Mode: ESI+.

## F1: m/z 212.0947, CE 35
strong (>30%): 212.0950 [precursor]
medium (5-30%): 90.0918 [C4H12NO+ (loss of C3H6O3S)] 123.0112 [C3H7O3S+ (loss of C4H11NO)]
weak (<5%): 58.0659 [C3H8N+ (loss of C4H10O4S)] 72.0814 [C4H10N+ (loss of C3H8O4S)] 168.0688 [C5H14NO3S+ (loss of C2H4O)]
What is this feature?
Composition C7H18NO4S+; not identified further. Retention time: 2.3 min.
Ranked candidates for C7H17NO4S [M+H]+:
  C[N+](C)(CCO)CCCS(=O)(=O)[O-], p=30%
  other, p=70%

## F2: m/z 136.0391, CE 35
strong (>30%): 92.0499 [C6H6N+ (loss of CO2)] 108.0450 [C6H6NO+ (loss of CO)]
medium (5-30%): 52.9938
Best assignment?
Tentative composition C7H6NO2+. Retention time: 2.8 min.
Ranked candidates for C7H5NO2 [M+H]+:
  3H-furo[3,4-c]pyridin-1-one, O=C1OCc2cnccc21, p=11%
  7aH-furo[2,3-c]pyridin-7-one, O=C1N=CC=C2C=COC12, p=6%
  other, p=83%

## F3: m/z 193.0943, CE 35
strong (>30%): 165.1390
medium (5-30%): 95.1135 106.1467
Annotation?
Composition C8H14N2NaO2+; not identified further. This ion alone may not settle the call. Much of the strong signal is not assigned to this ion. Retention time: 5.1 min.

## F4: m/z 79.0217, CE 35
strong (>30%): 63.9985 79.0218 [precursor]
medium (5-30%): 61.0114 [C2H5S+ (loss of H2O)] 62.0192
weak (<5%): 62.9906 [CH3OS+ (loss of CH4)]
Identity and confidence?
[M+H]+ of C2H6OS; probably Dimethyl sulfoxide, C[S+](C)[O-] or a near isomer. Retention time: 6.0 min.
Ranked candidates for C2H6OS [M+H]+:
  Dimethyl sulfoxide, C[S+](C)[O-], p=45%
  other, p=55%

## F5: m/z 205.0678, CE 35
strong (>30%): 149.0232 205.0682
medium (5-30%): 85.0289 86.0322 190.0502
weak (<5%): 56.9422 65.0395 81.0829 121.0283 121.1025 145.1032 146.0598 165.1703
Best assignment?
Tentative composition C6H14NaO6+. The call may need more than this one scan. Retention time: 6.5 min.

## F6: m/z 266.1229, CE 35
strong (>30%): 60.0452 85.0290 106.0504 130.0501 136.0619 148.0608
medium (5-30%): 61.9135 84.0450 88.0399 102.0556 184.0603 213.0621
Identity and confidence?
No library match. No formula scored well. Low-mass fragments fit 130.0501 C5H8NO3+, 106.0504 C3H8NO3+, 102.0556 C4H8NO2+, 88.0399 C3H6NO2+, 85.0290 C4H5O2+, 84.0450 C4H6NO+, 60.0452 C2H6NO+. Often a marker: 84.0450 (glutamate or glutamine fragment); isomers are possible. Retention time: 7.6 min.

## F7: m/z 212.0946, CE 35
strong (>30%): 212.0950 [precursor]
medium (5-30%): 90.0918 [C4H12NO+ (loss of C3H6O3S)] 123.0112 [C3H7O3S+ (loss of C4H11NO)]
weak (<5%): 58.0659 [C3H8N+ (loss of C4H10O4S)] 72.0814 [C4H10N+ (loss of C3H8O4S)] 168.0688 [C5H14NO3S+ (loss of C2H4O)]
Best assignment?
Composition C7H18NO4S+; not identified further. Retention time: 8.0 min.
Ranked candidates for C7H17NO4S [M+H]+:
  C[N+](C)(CCO)CCCS(=O)(=O)[O-], p=30%
  other, p=70%

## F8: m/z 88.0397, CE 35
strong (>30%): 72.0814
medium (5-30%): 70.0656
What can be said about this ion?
Tentative composition C3H6NO2+. Much of the strong signal is not assigned to this ion. Retention time: 8.3 min.

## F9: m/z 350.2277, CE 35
strong (>30%): 100.0761 [C5H10NO+] 114.0916 [C6H12NO+] 171.1491 [C9H19N2O+ (loss of C6H13NO5)] 234.1336 [C10H20NO5+ (loss of C5H12N2O)]
medium (5-30%): 72.0814 [C4H10N+] 110.0970 [C7H12N+] 169.1335 [C9H17N2O+ (loss of C6H15NO5)] 188.1765 [C9H22N3O+ (loss of C6H10O5)] 198.1127 212.1762 [C11H22N3O+ (loss of C4H10O5)] 216.1230 [C10H18NO4+ (loss of C5H14N2O2)] 230.1868 [C11H24N3O2+ (loss of C4H8O4)]
weak (<5%): 84.0812 [C5H10N+] 144.1017 [C7H14NO2+]
Which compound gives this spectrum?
C15H32N3O6+; most likely C15H31N3O6 as [M+H]+. No structure assigned. Retention time: 9.6 min.

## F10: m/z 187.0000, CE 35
strong (>30%): 98.9846 [H4O4P+ (loss of C3H4O3)] 140.9948 [C2H6O5P+ (loss of CH2O2)]
medium (5-30%): 140.0108
weak (<5%): 88.0222 182.0207
Best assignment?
Likely 3-phosphoglyceric acid, O=C(O)C(O)COP(=O)(O)O (C3H7O7P, [M+H]+). Retention time: 10.0 min.
Ranked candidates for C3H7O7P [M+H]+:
  3-phosphoglyceric acid, O=C(O)C(O)COP(=O)(O)O, p=72%
  2-phosphoglyceric acid, O=C(O)C(CO)OP(=O)(O)O, p=7%
  other, p=21%

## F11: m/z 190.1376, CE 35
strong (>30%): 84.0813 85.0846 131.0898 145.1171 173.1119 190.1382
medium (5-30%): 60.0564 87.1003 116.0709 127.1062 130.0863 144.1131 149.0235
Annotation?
Composition C7H17N4O2+; not identified further. What was isolated is the M+1 isotope of that ion. Retention time: 12.7 min.

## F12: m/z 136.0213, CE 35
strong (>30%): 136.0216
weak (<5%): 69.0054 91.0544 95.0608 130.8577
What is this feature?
Tentative composition C7H6NS+. Retention time: 14.1 min.

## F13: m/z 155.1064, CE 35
strong (>30%): 67.0549 [C5H7+ (loss of C4H8O2)] 109.1015 [C8H13+ (loss of CH2O2)]
medium (5-30%): 59.9282 81.0702 [C6H9+ (loss of C3H6O2)] 92.1033 95.0334 104.0517
What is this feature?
C9H15O2+; most likely C9H14O2 as [M+H]+. No structure assigned. Retention time: 14.8 min.

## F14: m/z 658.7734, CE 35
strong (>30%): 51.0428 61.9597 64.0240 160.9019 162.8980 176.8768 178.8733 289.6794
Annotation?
Reads as inorganic or metal-containing ion. Retention time: 15.8 min.

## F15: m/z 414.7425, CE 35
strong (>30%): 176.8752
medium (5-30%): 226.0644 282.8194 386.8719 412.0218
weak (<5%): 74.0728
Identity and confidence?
Reads as inorganic or metal-containing ion. Retention time: 16.2 min.

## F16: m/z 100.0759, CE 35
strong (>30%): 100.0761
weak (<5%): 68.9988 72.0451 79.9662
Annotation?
Tentative composition C5H10NO+. Retention time: 17.5 min.

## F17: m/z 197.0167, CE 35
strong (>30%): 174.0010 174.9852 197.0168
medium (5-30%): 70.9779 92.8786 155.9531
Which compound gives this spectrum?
Reads as inorganic or metal-containing ion. Retention time: 21.0 min.

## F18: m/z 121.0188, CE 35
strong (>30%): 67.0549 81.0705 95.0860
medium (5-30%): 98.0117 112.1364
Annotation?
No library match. No formula scored well. Retention time: 22.2 min.

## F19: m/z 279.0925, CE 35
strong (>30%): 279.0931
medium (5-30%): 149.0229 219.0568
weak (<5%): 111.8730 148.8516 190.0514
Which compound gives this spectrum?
Tentative composition C18H16OP+. The call may need more than this one scan. Retention time: 24.2 min.

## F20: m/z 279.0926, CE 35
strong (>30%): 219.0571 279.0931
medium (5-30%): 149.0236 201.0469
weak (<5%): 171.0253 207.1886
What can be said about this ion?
Tentative composition C8H15N4O7+. Retention time: 27.4 min.

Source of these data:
Organism: Mus musculus
Acquired on: Thermo Q Exactive Orbitrap
Genotype: wild type
Material: placenta
Method: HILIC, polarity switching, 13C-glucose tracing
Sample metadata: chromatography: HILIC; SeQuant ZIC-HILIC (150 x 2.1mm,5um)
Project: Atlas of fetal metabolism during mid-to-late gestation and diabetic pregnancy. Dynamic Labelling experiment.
